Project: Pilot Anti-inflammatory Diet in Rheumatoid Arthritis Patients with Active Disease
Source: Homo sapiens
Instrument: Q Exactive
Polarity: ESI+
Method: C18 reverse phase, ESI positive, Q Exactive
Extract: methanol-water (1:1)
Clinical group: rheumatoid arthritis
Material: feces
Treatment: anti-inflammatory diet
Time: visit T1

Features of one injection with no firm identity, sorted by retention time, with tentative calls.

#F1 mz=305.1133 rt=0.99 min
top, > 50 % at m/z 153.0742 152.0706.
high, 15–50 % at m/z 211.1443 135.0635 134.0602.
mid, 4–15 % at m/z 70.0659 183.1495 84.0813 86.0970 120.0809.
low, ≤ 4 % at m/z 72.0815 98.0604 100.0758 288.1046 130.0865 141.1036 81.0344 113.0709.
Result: By mass alone: 152.0706 C8H10NO2+, 120.0809 C8H10N+, 86.0970 C5H12N+, 84.0813 C5H10N+.

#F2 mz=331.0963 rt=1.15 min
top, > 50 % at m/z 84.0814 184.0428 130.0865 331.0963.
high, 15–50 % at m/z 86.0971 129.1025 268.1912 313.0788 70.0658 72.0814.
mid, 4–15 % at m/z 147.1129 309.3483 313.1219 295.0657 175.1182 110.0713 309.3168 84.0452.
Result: By mass alone: 147.1129 C6H15N2O2+, 130.0865 C6H12NO2+, 129.1025 C6H13N2O+, 110.0713 C5H8N3+, 86.0971 C5H12N+, 84.0814 C5H10N+, 72.0814 C4H10N+, 70.0658 C4H8N+. Often a marker: 86.0971 (leucine or isoleucine immonium), 84.0814 (lysine or pipecolate immonium), 70.0658 (proline immonium); isomers are possible.

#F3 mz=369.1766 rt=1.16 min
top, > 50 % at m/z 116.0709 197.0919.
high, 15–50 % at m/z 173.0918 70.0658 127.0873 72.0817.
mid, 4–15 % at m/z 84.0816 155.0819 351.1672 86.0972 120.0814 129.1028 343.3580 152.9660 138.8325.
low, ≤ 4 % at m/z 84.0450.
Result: C16H25N4O6+; most likely C16H24N4O6 as [M+H]+. No structure assigned.
Peaks:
  351.1672: C16H23N4O5+ (H2O lost)
  197.0919: C9H13N2O3+
  173.0918: C7H13N2O3+
  155.0819: C7H11N2O2+
  129.1028: C6H13N2O+
  127.0873: C6H11N2O+
  120.0814: C8H10N+
  116.0709: C5H10NO2+
  86.0972: C5H12N+
  84.0816: C5H10N+
  72.0817: C4H10N+
  70.0658: C4H8N+

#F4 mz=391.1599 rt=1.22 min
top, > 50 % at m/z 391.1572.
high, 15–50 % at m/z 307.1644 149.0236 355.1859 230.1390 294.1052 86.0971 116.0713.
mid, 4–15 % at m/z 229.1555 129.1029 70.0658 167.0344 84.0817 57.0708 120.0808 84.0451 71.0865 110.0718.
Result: Best ion formula, uncertain: C16H24N4NaO6+. Another ion of the same compound would help confirm this.
Peaks:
  391.1572: C16H24N4NaO6+ (precursor)
  307.1644: C14H24N2NaO4+ (C2N2O2 lost)
  230.1390: C11H20NO4+
  229.1555: C11H21N2O3+
  167.0344: C8H7O4+
  149.0236: C8H5O3+
  129.1029: C6H13N2O+
  120.0808: C8H10N+
  116.0713: C5H10NO2+
  110.0718: C5H8N3+
  86.0971: C5H12N+
  84.0817: C5H10N+
  84.0451: C4H6NO+
  71.0865: C5H11+
  70.0658: C4H8N+
  57.0708: C4H9+

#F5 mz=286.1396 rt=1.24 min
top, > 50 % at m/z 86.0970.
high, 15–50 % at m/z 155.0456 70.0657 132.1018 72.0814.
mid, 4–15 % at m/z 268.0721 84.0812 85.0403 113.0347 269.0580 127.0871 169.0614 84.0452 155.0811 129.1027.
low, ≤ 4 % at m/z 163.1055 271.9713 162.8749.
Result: C12H20N3O5+; most likely C12H19N3O5 as [M+H]+. No structure assigned. Class: Carboxylic acids and derivatives.
Chance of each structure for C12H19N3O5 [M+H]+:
  CC(C)CC(NC(=O)CCC1NC(=O)NC1=O)C(=O)O, p=25%
  not listed, p=75%
Peaks:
  169.0614: C7H9N2O3+
  155.0811: C7H11N2O2+
  155.0456: C6H7N2O3+
  132.1018: C6H14NO2+
  129.1027: C6H13N2O+
  127.0871: C6H11N2O+
  113.0347: C4H5N2O2+
  86.0970: C5H12N+
  85.0403: C3H5N2O+
  84.0812: C5H10N+
  84.0452: C4H6NO+
  72.0814: C4H10N+
  70.0657: C4H8N+

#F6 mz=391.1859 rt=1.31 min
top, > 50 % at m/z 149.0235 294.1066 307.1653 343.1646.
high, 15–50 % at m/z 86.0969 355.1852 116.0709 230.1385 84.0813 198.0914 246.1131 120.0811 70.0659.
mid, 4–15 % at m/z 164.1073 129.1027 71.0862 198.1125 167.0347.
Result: By mass alone: 164.1073 C10H14NO+, 129.1027 C6H13N2O+, 120.0811 C8H10N+, 116.0709 C5H10NO2+, 86.0969 C5H12N+, 84.0813 C5H10N+, 71.0862 C5H11+. Often a marker: 120.0811 (phenylalanine immonium), 86.0969 (leucine or isoleucine immonium), 84.0813 (lysine or pipecolate immonium); isomers are possible.

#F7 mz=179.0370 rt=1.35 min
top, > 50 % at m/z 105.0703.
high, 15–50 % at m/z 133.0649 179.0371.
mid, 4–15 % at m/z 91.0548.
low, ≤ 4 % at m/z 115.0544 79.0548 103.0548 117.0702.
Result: By mass alone: 91.0548 C7H7+.

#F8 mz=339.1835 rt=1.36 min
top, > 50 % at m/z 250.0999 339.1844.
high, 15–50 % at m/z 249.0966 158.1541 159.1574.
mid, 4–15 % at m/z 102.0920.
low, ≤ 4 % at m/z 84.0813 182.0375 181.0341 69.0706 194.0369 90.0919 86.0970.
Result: By mass alone: 158.1541 C9H20NO+, 102.0920 C5H12NO+.
